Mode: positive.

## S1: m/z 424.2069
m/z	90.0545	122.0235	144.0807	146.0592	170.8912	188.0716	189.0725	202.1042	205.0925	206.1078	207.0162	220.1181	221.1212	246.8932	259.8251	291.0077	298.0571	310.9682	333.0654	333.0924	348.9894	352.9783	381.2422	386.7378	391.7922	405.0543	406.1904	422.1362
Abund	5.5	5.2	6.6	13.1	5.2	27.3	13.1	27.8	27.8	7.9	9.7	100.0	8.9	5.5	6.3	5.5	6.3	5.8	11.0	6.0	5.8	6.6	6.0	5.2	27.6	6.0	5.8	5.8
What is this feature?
Small ions: 144.0807 C10H10N+, 90.0545 C3H8NO2+. Retention time: 2.8 min.

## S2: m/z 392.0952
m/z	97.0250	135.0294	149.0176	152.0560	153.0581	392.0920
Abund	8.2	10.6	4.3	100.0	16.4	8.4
ion	-	C5H3N4O+	C3H5N2O5+	C5H6N5O+	-	C12H19N5O8P+ precursor
What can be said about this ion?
Ion formula probably C12H19N5O8P+. Retention time: 3.0 min.
Candidates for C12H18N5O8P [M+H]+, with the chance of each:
- COC1C(COP(=O)(O)OC)OC(n2cnc3c(=O)[nH]c(N)nc32)C1O 0.05
- Nc1nc2c(ncn2C2OC(COCCP(=O)(O)O)C(O)C2O)c(=O)[nH]1 0.04
- CCOP(=O)(O)OC1C(CO)OC(n2cnc3c(=O)[nH]c(N)nc32)C1O 0.04
- Nc1nc2c(ncn2C2OC(CCOCP(=O)(O)O)C(O)C2O)c(=O)[nH]1 0.04
- CCOc1nc(N)c2ncn(C3OC(COP(=O)(O)O)C(O)C3O)c2n1 0.04
- not listed 0.79

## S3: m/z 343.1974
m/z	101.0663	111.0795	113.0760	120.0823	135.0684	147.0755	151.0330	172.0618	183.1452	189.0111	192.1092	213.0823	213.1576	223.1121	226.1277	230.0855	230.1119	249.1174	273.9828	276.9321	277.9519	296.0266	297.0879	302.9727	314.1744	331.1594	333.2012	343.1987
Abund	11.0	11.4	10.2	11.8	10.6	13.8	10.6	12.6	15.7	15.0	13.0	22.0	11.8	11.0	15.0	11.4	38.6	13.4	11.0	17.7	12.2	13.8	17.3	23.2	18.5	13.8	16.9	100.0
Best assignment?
Small ions: 147.0755 C5H11N2O3+. Retention time: 3.1 min.

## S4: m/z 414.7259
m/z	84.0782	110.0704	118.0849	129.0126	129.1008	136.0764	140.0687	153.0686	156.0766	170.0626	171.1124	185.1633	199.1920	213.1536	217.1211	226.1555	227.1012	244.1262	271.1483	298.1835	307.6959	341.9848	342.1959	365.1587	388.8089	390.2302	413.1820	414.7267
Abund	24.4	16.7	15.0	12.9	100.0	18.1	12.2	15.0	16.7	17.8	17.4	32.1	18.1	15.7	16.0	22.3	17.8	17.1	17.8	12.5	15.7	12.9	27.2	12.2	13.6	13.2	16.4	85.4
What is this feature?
Small ions: 118.0849 C5H12NO2+, 110.0704 C5H8N3+. Often a marker: 110.0704 (histidine immonium); isomers are possible. Retention time: 3.4 min.

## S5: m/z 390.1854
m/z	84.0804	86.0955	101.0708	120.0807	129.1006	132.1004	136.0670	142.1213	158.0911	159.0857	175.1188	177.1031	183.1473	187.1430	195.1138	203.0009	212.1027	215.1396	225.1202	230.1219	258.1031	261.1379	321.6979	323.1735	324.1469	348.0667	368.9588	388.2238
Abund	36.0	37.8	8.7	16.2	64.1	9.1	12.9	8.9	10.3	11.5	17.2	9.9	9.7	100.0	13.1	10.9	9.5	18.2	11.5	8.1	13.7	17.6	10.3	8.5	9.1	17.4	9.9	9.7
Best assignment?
Small ions: 158.0911 C6H12N3O2+, 120.0807 C8H10N+, 101.0708 C4H9N2O+, 86.0955 C5H12N+, 84.0804 C5H10N+. Often a marker: 120.0807 (phenylalanine immonium), 86.0955 (leucine or isoleucine immonium), 84.0804 (lysine or pipecolate immonium); isomers are possible. Retention time: 3.6 min.

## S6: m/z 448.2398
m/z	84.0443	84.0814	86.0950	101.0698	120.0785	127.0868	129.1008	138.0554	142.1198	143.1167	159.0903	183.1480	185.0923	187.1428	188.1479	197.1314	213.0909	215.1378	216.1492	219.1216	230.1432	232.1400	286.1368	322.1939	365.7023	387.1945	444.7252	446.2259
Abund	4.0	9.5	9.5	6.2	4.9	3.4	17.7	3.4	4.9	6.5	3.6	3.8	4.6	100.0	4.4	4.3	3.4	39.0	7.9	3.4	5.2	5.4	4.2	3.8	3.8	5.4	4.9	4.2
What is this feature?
Small ions: 101.0698 C4H9N2O+, 86.0950 C5H12N+. Retention time: 3.6 min.

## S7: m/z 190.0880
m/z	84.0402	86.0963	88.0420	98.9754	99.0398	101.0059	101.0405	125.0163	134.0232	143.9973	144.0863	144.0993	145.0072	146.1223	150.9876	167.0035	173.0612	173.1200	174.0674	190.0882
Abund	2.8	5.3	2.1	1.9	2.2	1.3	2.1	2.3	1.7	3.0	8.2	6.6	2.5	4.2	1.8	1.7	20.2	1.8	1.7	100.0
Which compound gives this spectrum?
Ion formula probably C8H16NO2S+. A better scan would help confirm this. Retention time: 3.6 min.

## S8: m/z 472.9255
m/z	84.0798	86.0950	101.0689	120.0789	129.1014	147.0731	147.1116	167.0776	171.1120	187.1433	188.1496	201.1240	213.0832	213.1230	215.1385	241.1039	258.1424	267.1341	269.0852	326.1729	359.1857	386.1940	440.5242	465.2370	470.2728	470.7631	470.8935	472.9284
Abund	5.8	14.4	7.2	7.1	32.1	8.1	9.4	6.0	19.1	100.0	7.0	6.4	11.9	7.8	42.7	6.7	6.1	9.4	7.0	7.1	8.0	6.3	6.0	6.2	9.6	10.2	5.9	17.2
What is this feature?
Small ions: 147.1116 C6H15N2O2+, 86.0950 C5H12N+, 84.0798 C5H10N+. Retention time: 3.6 min.

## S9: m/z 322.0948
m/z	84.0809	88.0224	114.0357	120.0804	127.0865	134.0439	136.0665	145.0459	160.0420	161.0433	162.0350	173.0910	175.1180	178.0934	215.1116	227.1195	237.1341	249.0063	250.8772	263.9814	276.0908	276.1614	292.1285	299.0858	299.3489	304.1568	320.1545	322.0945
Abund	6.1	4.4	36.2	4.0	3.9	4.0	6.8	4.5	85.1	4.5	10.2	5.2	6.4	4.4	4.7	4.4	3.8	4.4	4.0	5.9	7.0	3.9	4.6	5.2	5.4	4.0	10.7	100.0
ion	C5H10N+	-	C5H8NS+	C8H10N+	-	C4H8NO4+	-	-	C6H10NO2S+	-	-	-	-	-	-	-	-	C8H9O7S+	-	-	-	-	-	-	-	-	-	C12H20NO7S+ precursor
Identity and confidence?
Ion formula probably C12H20NO7S+. Retention time: 3.7 min.

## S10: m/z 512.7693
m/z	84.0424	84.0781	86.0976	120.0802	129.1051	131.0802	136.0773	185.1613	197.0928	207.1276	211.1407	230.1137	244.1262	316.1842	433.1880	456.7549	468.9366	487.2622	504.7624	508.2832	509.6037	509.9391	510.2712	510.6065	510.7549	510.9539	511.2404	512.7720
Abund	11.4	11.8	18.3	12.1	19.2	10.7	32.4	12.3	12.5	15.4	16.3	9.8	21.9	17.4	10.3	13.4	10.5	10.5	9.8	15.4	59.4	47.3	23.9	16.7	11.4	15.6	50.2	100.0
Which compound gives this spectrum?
Small ions: 131.0802 C5H11N2O2+, 120.0802 C8H10N+. Often a marker: 120.0802 (phenylalanine immonium); isomers are possible. Retention time: 3.7 min.

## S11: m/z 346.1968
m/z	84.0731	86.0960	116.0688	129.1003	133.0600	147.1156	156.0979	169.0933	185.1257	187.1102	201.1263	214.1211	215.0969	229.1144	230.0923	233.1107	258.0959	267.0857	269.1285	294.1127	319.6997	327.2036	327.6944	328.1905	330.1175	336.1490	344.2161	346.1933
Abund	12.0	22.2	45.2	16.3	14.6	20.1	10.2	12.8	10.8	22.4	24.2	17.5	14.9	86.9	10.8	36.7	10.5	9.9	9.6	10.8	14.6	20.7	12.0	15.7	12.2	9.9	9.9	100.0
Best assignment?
Small ions: 147.1156 C11H15+, 86.0960 C5H12N+. Often a marker: 86.0960 (leucine or isoleucine immonium); isomers are possible. Retention time: 3.7 min.

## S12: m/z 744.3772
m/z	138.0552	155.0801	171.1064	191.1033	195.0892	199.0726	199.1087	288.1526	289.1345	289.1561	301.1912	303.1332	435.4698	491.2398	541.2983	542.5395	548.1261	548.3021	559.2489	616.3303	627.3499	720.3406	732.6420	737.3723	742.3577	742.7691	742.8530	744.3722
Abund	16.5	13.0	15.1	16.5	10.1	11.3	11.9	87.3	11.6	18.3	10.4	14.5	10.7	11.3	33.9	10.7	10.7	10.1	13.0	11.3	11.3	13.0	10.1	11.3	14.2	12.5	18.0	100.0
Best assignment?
Precursor loses C8H13NO5 to 541.2983. Retention time: 3.7 min.

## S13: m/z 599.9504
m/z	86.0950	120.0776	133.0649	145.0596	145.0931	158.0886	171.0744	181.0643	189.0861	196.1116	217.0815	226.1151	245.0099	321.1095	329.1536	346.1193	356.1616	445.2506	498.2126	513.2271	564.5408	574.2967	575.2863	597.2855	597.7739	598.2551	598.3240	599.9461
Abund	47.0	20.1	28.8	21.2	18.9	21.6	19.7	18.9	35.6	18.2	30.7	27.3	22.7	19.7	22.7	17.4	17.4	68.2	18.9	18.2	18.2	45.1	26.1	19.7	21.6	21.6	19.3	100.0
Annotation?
Small ions: 145.0596 C5H9N2O3+, 86.0950 C5H12N+. Often a marker: 86.0950 (leucine or isoleucine immonium); isomers are possible. Retention time: 3.9 min.

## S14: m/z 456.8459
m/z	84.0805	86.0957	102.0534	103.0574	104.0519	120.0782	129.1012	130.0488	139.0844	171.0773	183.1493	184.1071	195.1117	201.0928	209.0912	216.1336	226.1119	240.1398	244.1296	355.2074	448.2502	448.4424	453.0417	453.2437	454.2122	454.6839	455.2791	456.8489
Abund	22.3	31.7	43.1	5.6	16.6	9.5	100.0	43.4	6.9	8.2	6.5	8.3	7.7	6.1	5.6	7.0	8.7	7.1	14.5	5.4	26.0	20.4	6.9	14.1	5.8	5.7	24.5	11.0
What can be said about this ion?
Small ions: 130.0488 C5H8NO3+, 102.0534 C4H8NO2+, 86.0957 C5H12N+, 84.0805 C5H10N+. Often a marker: 86.0957 (leucine or isoleucine immonium), 84.0805 (lysine or pipecolate immonium); isomers are possible. Retention time: 4.0 min.

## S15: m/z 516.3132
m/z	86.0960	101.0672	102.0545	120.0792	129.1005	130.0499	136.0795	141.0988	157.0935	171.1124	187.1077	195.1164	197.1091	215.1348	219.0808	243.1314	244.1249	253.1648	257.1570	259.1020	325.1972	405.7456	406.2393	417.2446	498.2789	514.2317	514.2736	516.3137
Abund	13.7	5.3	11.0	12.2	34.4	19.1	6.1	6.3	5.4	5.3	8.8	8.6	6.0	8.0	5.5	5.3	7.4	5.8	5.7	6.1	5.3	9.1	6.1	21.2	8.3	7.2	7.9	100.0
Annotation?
Small ions: 130.0499 C5H8NO3+, 120.0792 C8H10N+, 102.0545 C4H8NO2+, 86.0960 C5H12N+. Often a marker: 120.0792 (phenylalanine immonium), 86.0960 (leucine or isoleucine immonium); isomers are possible. Retention time: 4.1 min.

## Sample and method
Source: Mus musculus
Mass spectrometer: maXis
Health: autism spectrum disorder model
Dataset: CalTech murine model autism study 1st set
